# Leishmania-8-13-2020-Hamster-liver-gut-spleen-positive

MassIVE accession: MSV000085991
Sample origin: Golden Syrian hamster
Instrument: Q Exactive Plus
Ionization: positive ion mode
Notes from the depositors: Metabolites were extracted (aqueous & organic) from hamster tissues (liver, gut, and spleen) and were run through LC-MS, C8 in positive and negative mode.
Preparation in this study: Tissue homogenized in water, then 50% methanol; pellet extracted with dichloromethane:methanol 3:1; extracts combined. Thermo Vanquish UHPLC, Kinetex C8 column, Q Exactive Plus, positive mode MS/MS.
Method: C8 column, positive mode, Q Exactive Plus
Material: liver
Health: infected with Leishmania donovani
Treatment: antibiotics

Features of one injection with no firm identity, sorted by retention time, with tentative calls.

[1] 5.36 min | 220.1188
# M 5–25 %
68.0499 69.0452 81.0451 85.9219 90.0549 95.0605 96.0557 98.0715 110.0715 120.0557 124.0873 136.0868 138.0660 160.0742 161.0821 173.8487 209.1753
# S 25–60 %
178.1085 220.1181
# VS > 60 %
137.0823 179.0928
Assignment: Precursor loses C2H2O to 178.1085. Formula candidates: C10H14N5O+ (score 0.88, explains 87%). Assuming C10H14N5O+: fragment formulas: 179.0928 C8H11N4O+, 178.1085 C8H12N5+, 161.0821 C8H9N4+, 138.0660 C6H8N3O+, 137.0823 C6H9N4+, 136.0868 C7H10N3+, 124.0873 C6H10N3+, 120.0557 C6H6N3+, 110.0715 C5H8N3+, 98.0715 C4H8N3+, 96.0557 C4H6N3+, 95.0605 C5H7N2+, 81.0451 C4H5N2+, 69.0452 C3H5N2+, 68.0499 C4H6N+. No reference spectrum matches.

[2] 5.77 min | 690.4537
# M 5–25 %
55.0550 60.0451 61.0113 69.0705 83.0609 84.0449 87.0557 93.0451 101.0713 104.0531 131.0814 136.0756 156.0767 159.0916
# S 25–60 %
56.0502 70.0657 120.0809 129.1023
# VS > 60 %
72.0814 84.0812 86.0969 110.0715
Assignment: By mass alone: 159.0916 C10H11N2+, 156.0767 C6H10N3O2+, 131.0814 C5H11N2O2+, 120.0809 C8H10N+, 110.0715 C5H8N3+, 101.0713 C4H9N2O+, 93.0451 C5H5N2+, 87.0557 C3H7N2O+, 86.0969 C5H12N+, 84.0812 C5H10N+, 84.0449 C4H6NO+, 83.0609 C4H7N2+, 72.0814 C4H10N+, 70.0657 C4H8N+, 69.0705 C5H9+, 60.0451 C2H6NO+, 56.0502 C3H6N+, 55.0550 C4H7+. Formula: undetermined. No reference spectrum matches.

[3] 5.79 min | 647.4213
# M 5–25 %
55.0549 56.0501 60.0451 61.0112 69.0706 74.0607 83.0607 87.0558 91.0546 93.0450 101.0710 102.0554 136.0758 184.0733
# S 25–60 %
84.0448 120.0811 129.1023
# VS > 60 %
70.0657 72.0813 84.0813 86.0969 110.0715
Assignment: By mass alone: 120.0811 C8H10N+, 110.0715 C5H8N3+, 102.0554 C4H8NO2+, 101.0710 C4H9N2O+, 93.0450 C5H5N2+, 91.0546 C7H7+, 87.0558 C3H7N2O+, 86.0969 C5H12N+, 84.0813 C5H10N+, 84.0448 C4H6NO+, 83.0607 C4H7N2+, 74.0607 C3H8NO+, 72.0813 C4H10N+, 70.0657 C4H8N+, 69.0706 C5H9+, 60.0451 C2H6NO+, 56.0501 C3H6N+, 55.0549 C4H7+. Formula: undetermined. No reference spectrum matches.

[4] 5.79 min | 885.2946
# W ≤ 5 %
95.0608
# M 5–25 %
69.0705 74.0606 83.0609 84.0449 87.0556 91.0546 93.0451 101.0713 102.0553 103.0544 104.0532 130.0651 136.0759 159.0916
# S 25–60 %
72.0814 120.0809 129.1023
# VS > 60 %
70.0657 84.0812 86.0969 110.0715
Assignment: By mass alone: 159.0916 C10H11N2+, 130.0651 C9H8N+, 120.0809 C8H10N+, 110.0715 C5H8N3+, 103.0544 C8H7+, 102.0553 C4H8NO2+, 101.0713 C4H9N2O+, 93.0451 C5H5N2+, 91.0546 C7H7+, 87.0556 C3H7N2O+, 86.0969 C5H12N+, 84.0812 C5H10N+, 84.0449 C4H6NO+, 83.0609 C4H7N2+, 74.0606 C3H8NO+, 72.0814 C4H10N+, 70.0657 C4H8N+, 69.0705 C5H9+. Formula: undetermined. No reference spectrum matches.

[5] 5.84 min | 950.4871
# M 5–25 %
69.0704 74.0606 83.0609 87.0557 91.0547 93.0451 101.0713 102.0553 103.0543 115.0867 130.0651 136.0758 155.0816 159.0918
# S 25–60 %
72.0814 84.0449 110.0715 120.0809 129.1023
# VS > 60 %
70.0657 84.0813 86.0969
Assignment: By mass alone: 159.0918 C10H11N2+, 130.0651 C9H8N+, 120.0809 C8H10N+, 115.0867 C5H11N2O+, 110.0715 C5H8N3+, 103.0543 C8H7+, 102.0553 C4H8NO2+, 101.0713 C4H9N2O+, 93.0451 C5H5N2+, 91.0547 C7H7+, 87.0557 C3H7N2O+, 86.0969 C5H12N+, 84.0813 C5H10N+, 84.0449 C4H6NO+, 83.0609 C4H7N2+, 74.0606 C3H8NO+, 72.0814 C4H10N+, 70.0657 C4H8N+, 69.0704 C5H9+. Formula: undetermined. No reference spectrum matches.

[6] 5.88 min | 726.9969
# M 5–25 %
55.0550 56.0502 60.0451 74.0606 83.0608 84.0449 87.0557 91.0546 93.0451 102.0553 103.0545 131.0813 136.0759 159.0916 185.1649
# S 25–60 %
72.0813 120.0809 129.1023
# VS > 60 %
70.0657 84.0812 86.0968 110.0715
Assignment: By mass alone: 159.0916 C10H11N2+, 131.0813 C5H11N2O2+, 120.0809 C8H10N+, 110.0715 C5H8N3+, 103.0545 C8H7+, 102.0553 C4H8NO2+, 93.0451 C5H5N2+, 91.0546 C7H7+, 87.0557 C3H7N2O+, 86.0968 C5H12N+, 84.0812 C5H10N+, 84.0449 C4H6NO+, 83.0608 C4H7N2+, 74.0606 C3H8NO+, 72.0813 C4H10N+, 70.0657 C4H8N+, 60.0451 C2H6NO+, 56.0502 C3H6N+, 55.0550 C4H7+. Formula: undetermined. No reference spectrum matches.

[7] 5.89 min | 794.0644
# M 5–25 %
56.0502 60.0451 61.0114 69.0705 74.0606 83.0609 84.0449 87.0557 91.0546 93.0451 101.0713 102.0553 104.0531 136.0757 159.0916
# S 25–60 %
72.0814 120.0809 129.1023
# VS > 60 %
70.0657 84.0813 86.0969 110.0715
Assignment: By mass alone: 159.0916 C10H11N2+, 120.0809 C8H10N+, 110.0715 C5H8N3+, 102.0553 C4H8NO2+, 101.0713 C4H9N2O+, 93.0451 C5H5N2+, 91.0546 C7H7+, 87.0557 C3H7N2O+, 86.0969 C5H12N+, 84.0813 C5H10N+, 84.0449 C4H6NO+, 83.0609 C4H7N2+, 74.0606 C3H8NO+, 72.0814 C4H10N+, 70.0657 C4H8N+, 69.0705 C5H9+, 60.0451 C2H6NO+, 56.0502 C3H6N+. Formula: undetermined. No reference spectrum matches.

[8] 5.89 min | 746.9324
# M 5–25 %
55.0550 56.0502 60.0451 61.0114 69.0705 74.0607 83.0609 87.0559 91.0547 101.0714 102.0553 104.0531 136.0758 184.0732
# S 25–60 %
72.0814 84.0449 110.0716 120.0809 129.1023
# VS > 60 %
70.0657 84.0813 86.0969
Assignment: By mass alone: 120.0809 C8H10N+, 110.0716 C5H8N3+, 102.0553 C4H8NO2+, 101.0714 C4H9N2O+, 91.0547 C7H7+, 87.0559 C3H7N2O+, 86.0969 C5H12N+, 84.0813 C5H10N+, 84.0449 C4H6NO+, 83.0609 C4H7N2+, 74.0607 C3H8NO+, 72.0814 C4H10N+, 70.0657 C4H8N+, 69.0705 C5H9+, 60.0451 C2H6NO+, 56.0502 C3H6N+, 55.0550 C4H7+. Formula: undetermined. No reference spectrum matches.

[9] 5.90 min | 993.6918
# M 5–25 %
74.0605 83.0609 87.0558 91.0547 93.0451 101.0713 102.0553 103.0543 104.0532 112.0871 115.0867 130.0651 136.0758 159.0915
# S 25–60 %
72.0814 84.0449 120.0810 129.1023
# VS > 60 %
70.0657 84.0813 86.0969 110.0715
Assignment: By mass alone: 159.0915 C10H11N2+, 130.0651 C9H8N+, 120.0810 C8H10N+, 115.0867 C5H11N2O+, 112.0871 C5H10N3+, 110.0715 C5H8N3+, 103.0543 C8H7+, 102.0553 C4H8NO2+, 101.0713 C4H9N2O+, 93.0451 C5H5N2+, 91.0547 C7H7+, 87.0558 C3H7N2O+, 86.0969 C5H12N+, 84.0813 C5H10N+, 84.0449 C4H6NO+, 83.0609 C4H7N2+, 74.0605 C3H8NO+, 72.0814 C4H10N+, 70.0657 C4H8N+. Formula: undetermined. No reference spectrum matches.

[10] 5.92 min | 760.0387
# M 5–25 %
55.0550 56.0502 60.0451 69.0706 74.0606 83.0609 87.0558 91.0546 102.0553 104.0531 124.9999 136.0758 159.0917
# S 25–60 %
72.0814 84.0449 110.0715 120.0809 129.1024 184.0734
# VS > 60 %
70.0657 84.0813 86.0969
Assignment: By mass alone: 159.0917 C10H11N2+, 120.0809 C8H10N+, 110.0715 C5H8N3+, 102.0553 C4H8NO2+, 91.0546 C7H7+, 87.0558 C3H7N2O+, 86.0969 C5H12N+, 84.0813 C5H10N+, 84.0449 C4H6NO+, 83.0609 C4H7N2+, 74.0606 C3H8NO+, 72.0814 C4H10N+, 70.0657 C4H8N+, 69.0706 C5H9+, 60.0451 C2H6NO+, 56.0502 C3H6N+, 55.0550 C4H7+. Formula: undetermined. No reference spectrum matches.

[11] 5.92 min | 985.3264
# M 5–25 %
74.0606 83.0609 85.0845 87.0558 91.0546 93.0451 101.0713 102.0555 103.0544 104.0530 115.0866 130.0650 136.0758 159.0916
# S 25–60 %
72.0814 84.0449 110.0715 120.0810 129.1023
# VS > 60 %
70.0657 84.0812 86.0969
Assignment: By mass alone: 159.0916 C10H11N2+, 130.0650 C9H8N+, 120.0810 C8H10N+, 115.0866 C5H11N2O+, 110.0715 C5H8N3+, 103.0544 C8H7+, 102.0555 C4H8NO2+, 101.0713 C4H9N2O+, 93.0451 C5H5N2+, 91.0546 C7H7+, 87.0558 C3H7N2O+, 86.0969 C5H12N+, 84.0812 C5H10N+, 84.0449 C4H6NO+, 83.0609 C4H7N2+, 74.0606 C3H8NO+, 72.0814 C4H10N+, 70.0657 C4H8N+. Formula: undetermined. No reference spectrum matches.

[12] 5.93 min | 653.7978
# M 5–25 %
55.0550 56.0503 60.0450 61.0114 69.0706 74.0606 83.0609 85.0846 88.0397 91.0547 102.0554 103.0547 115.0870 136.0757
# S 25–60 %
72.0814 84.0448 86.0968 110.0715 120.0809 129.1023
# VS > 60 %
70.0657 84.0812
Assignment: By mass alone: 120.0809 C8H10N+, 115.0870 C5H11N2O+, 110.0715 C5H8N3+, 103.0547 C8H7+, 102.0554 C4H8NO2+, 91.0547 C7H7+, 88.0397 C3H6NO2+, 86.0968 C5H12N+, 84.0812 C5H10N+, 84.0448 C4H6NO+, 83.0609 C4H7N2+, 74.0606 C3H8NO+, 72.0814 C4H10N+, 70.0657 C4H8N+, 69.0706 C5H9+, 60.0450 C2H6NO+, 56.0503 C3H6N+, 55.0550 C4H7+. Formula: undetermined. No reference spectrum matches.

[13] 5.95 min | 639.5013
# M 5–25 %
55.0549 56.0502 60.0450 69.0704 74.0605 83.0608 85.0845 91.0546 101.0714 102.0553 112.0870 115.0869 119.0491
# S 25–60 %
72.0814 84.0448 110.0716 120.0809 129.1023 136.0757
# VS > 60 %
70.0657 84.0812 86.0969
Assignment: By mass alone: 120.0809 C8H10N+, 115.0869 C5H11N2O+, 112.0870 C5H10N3+, 110.0716 C5H8N3+, 102.0553 C4H8NO2+, 101.0714 C4H9N2O+, 91.0546 C7H7+, 86.0969 C5H12N+, 84.0812 C5H10N+, 84.0448 C4H6NO+, 83.0608 C4H7N2+, 74.0605 C3H8NO+, 72.0814 C4H10N+, 70.0657 C4H8N+, 69.0704 C5H9+, 60.0450 C2H6NO+, 56.0502 C3H6N+, 55.0549 C4H7+. Formula: undetermined. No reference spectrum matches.

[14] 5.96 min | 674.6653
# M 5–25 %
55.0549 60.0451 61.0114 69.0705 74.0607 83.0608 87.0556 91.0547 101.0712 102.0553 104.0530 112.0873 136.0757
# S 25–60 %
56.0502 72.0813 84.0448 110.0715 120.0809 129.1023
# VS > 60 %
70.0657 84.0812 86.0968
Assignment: By mass alone: 120.0809 C8H10N+, 110.0715 C5H8N3+, 102.0553 C4H8NO2+, 101.0712 C4H9N2O+, 91.0547 C7H7+, 87.0556 C3H7N2O+, 86.0968 C5H12N+, 84.0812 C5H10N+, 84.0448 C4H6NO+, 83.0608 C4H7N2+, 74.0607 C3H8NO+, 72.0813 C4H10N+, 70.0657 C4H8N+, 69.0705 C5H9+, 60.0451 C2H6NO+, 56.0502 C3H6N+, 55.0549 C4H7+. Formula: undetermined. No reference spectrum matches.

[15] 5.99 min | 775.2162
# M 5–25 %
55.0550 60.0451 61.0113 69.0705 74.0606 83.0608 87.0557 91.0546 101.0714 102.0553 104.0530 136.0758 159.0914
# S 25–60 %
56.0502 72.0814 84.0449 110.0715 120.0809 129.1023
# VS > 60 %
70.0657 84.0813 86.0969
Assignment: By mass alone: 159.0914 C10H11N2+, 120.0809 C8H10N+, 110.0715 C5H8N3+, 102.0553 C4H8NO2+, 101.0714 C4H9N2O+, 91.0546 C7H7+, 87.0557 C3H7N2O+, 86.0969 C5H12N+, 84.0813 C5H10N+, 84.0449 C4H6NO+, 83.0608 C4H7N2+, 74.0606 C3H8NO+, 72.0814 C4H10N+, 70.0657 C4H8N+, 69.0705 C5H9+, 60.0451 C2H6NO+, 56.0502 C3H6N+, 55.0550 C4H7+. Formula: undetermined. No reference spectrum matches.
